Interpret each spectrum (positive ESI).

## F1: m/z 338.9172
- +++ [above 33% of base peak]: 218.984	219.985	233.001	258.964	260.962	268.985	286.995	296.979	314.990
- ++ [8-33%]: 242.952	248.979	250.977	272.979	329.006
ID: Reads as inorganic or metal-containing ion. Observed at 0.2 min.

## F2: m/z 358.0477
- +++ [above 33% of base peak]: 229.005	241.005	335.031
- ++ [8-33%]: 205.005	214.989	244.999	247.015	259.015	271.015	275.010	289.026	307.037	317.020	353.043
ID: Reads as metal adduct ion. Observed at 0.3 min.

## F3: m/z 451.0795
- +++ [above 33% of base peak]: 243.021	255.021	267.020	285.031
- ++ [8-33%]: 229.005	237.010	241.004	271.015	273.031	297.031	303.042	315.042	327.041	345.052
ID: Ranked ion formulas (unconfirmed): C17H20N2NaO9S+ (100% of fragment height). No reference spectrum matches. Observed at 0.3 min.

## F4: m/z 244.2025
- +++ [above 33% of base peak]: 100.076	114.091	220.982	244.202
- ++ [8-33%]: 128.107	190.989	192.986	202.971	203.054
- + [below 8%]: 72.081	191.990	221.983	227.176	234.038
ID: Ion formula probably C12H26N3O2+. Observed at 0.3 min.
Fragment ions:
- 244.202 = C12H26N3O2+ precursor
- 227.176 = C12H23N2O2+ (NH3 lost)
- 128.107 = C7H14NO+
- 114.091 = C6H12NO+
- 100.076 = C5H10NO+
- 72.081 = C4H10N+

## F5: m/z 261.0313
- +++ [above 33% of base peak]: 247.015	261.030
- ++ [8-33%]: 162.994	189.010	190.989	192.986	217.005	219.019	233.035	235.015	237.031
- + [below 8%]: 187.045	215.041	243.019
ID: No confident formula. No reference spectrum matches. Observed at 0.3 min.

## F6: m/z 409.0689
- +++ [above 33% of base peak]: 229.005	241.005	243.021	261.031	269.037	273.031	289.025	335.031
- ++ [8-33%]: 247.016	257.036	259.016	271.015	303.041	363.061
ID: Mass differences fit C6H10O5 to 247.016, C6H12O6 to 229.005. No confident formula. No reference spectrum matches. Observed at 0.3 min.

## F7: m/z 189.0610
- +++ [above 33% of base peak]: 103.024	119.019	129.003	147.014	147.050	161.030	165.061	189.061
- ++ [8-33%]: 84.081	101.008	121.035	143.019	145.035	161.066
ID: Mass differences fit C2H4 to 161.030, C2H2O to 147.050, C3H6 to 147.014, C2H6O to 143.019. No confident formula. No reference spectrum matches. Observed at 0.3 min.

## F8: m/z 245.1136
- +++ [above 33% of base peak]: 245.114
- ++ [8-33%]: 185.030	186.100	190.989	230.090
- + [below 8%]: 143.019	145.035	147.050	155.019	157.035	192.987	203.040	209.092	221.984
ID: Ion formula probably C10H17N2O5+. Observed at 0.3 min.

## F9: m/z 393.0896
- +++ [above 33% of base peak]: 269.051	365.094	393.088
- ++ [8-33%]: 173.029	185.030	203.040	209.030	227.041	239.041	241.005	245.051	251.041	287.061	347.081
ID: Mass differences fit CO to 365.094. Ranked ion formulas (unconfirmed): C12H17N4O11+ (84% of fragment height). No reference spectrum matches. Observed at 0.3 min.

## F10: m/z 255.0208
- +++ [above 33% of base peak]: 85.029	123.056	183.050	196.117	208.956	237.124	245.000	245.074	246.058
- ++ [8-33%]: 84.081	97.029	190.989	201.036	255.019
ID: No confident formula. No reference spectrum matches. Observed at 0.4 min.

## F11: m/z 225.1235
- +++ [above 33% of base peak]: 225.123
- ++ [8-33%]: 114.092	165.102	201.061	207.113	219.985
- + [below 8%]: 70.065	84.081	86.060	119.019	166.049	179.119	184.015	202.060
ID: Ion formula probably C11H17N2O3+. Observed at 0.4 min.

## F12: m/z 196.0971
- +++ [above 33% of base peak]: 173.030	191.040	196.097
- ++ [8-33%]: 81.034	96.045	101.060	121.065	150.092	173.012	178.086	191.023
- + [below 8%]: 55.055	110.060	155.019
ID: Ion formula probably C10H14NO3+. Observed at 0.4 min.
Fragment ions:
- 196.097 = C10H14NO3+ precursor
- 178.086 = C10H12NO2+ (H2O lost)
- 150.092 = C9H12NO+ (CH2O2 lost)
- 121.065 = C8H9O+ (C2H5NO2 lost)
- 110.060 = C6H8NO+ (C4H6O2 lost)
- 101.060 = C5H9O2+ (C5H5NO lost)
- 96.045 = C5H6NO+
- 81.034 = C5H5O+
- 55.055 = C4H7+

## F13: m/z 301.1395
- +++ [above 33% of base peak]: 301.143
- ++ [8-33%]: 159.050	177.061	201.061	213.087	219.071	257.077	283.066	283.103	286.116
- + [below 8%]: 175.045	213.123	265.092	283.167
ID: No confident formula. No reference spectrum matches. Observed at 0.4 min.

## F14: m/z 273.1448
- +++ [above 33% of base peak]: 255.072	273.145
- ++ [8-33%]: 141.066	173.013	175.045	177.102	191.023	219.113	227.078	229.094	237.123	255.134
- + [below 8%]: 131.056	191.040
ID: Ion formula probably C12H21N2O5+. A better scan would help confirm this. Observed at 0.4 min.

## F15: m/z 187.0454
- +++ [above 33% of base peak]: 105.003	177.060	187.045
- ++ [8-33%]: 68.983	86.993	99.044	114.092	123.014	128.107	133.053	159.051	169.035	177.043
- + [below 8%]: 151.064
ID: Mass differences fit H2O to 169.035, CO to 159.051. No confident formula. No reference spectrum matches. Observed at 0.4 min.

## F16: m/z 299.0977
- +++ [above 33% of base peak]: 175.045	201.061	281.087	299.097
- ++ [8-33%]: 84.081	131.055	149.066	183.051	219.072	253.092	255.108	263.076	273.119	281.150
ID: Mass differences fit H2O to 281.087, 2 H2O to 263.076, CO2 to 255.108, CH2O2 to 253.092. Small ions: 84.081 C5H10N+. Possible markers: 84.081 (lysine or pipecolate immonium). No confident formula. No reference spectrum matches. Observed at 0.4 min.

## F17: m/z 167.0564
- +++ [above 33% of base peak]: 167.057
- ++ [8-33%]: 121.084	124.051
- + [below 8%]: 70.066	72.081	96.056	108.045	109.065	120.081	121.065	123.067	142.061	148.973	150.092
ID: Ion C6H7N4O2+, likely [M+H]+ of C6H6N4O2; structure open. Observed at 0.4 min.

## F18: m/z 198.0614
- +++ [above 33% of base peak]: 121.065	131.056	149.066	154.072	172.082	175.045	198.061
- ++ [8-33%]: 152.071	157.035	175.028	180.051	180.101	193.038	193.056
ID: Mass differences fit H2O to 180.051, CO2 to 154.072. No confident formula. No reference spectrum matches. Observed at 0.4 min.

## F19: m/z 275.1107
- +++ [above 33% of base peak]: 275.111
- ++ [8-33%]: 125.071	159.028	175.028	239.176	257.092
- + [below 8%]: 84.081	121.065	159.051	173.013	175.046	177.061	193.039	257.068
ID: Small ions: 125.071 C6H9N2O+, 121.065 C8H9O+, 84.081 C5H10N+. Possible markers: 84.081 (lysine or pipecolate immonium). No confident formula. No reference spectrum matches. Observed at 0.5 min.

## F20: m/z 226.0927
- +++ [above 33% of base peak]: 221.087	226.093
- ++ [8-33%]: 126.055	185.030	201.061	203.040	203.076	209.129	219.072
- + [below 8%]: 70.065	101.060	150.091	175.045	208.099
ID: No confident formula. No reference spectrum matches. Observed at 0.5 min.

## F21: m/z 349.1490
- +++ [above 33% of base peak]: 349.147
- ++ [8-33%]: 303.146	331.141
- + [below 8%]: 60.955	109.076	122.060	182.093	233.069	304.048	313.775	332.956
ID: Small ions: 122.060 C7H8NO+, 109.076 C6H9N2+. No confident formula. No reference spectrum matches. Observed at 0.5 min.

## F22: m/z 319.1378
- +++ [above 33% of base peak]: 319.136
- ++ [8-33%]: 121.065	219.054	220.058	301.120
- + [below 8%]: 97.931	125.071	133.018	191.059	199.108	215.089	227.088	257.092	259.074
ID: Small ions: 125.071 C6H9N2O+, 121.065 C8H9O+. No confident formula. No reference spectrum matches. Observed at 0.5 min.

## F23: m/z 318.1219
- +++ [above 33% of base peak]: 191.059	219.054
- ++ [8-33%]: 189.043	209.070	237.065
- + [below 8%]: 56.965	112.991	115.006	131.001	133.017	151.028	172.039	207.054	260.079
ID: Reads as metal adduct ion. Observed at 0.5 min.

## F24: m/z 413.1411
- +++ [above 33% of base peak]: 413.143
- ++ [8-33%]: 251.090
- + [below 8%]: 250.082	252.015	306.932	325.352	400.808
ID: Ion formula probably C17H26NaO10+. Observed at 0.5 min.

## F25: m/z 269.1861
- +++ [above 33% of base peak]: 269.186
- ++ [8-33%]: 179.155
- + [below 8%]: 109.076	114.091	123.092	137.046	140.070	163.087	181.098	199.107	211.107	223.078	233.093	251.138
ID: Ranked ion formulas (unconfirmed): C14H25N2O3+ (62% of fragment height). If right, neutral C14H24N2O3, [M+H]+. Assuming C14H25N2O3+: main product ions: 211.107 C10H15N2O3+, 199.107 C9H15N2O3+, 181.098 C9H13N2O2+, 179.155 C11H19N2+, 140.070 C7H10NO2+, 123.092 C7H11N2+, 114.091 C6H12NO+, 109.076 C6H9N2+. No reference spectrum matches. Observed at 0.5 min.

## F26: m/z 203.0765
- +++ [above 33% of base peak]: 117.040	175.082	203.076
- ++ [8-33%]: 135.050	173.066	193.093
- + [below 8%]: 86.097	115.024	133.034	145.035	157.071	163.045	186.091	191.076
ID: Mass differences fit CO to 175.082, CH2O to 173.066. No confident formula. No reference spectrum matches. Observed at 0.6 min.

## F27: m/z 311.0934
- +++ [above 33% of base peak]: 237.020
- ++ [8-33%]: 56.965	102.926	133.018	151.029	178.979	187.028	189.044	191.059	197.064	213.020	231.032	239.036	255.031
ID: Mass differences fit C4H8 to 255.031. No confident formula. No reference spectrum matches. Observed at 0.6 min.

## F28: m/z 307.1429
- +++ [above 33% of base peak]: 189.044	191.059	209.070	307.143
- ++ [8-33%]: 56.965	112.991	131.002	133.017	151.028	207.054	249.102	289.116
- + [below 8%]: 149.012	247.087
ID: Likely calcium adduct ion: CaC12H27O6+. Observed at 0.6 min.

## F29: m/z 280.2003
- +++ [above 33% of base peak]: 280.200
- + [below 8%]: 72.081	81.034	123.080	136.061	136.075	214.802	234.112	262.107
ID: Ion formula probably C13H27N3NaO2+. Another ion of the same compound would help confirm this. Observed at 0.6 min.
Fragment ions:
- 280.200 = C13H27N3NaO2+ precursor
- 136.075 = C8H10NO+
- 123.080 = C8H11O+
- 81.034 = C5H5O+
- 72.081 = C4H10N+

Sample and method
Organism or sample type: Homo sapiens
Acquired on: Q Exactive
Study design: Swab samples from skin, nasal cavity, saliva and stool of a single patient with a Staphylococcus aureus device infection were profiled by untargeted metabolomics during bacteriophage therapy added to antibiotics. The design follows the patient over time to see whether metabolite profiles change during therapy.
Sample: clinical group: Staphylococcus aureus device infection; time: day 6; method: C18 reverse phase, positive ESI, Q Exactive; extract: ethanol-water (9:1); material: feces swab; treatment: bacteriophage therapy with antibiotics
Project: Bacteriophage
Keywords: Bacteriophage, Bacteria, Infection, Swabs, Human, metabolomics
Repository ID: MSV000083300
